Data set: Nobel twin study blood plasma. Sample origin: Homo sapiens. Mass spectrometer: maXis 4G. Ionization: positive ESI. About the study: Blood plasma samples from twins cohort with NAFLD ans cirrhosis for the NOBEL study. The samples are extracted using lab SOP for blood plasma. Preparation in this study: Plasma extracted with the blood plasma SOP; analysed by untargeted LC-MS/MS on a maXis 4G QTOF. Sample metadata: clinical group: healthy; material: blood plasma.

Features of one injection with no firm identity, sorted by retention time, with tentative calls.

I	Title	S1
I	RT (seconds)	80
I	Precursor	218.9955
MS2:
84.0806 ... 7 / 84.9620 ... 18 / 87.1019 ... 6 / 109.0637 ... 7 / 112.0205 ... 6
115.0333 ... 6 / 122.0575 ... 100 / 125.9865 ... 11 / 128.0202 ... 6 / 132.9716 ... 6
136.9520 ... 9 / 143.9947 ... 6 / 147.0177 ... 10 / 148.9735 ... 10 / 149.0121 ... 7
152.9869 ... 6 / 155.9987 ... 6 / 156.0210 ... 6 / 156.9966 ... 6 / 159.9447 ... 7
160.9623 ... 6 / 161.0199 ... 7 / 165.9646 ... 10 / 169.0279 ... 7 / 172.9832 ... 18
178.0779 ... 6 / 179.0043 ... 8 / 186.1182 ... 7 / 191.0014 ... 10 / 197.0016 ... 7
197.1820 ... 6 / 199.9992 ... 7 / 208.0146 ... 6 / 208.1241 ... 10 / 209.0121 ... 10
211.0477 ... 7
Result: No formula scored well. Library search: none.

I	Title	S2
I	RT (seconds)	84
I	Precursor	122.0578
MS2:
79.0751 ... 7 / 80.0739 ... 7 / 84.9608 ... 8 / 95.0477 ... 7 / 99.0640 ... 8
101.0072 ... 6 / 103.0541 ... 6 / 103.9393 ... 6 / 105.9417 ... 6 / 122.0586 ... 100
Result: Ion formula probably C5H9NNaO+. This ion alone may not settle the call.

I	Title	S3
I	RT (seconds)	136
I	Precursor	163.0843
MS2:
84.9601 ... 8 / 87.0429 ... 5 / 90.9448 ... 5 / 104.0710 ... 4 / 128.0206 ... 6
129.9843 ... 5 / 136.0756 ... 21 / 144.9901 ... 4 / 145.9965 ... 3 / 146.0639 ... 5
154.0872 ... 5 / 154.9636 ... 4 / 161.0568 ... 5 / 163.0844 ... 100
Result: By mass alone: 104.0710 C4H10NO2+. No formula scored well. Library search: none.
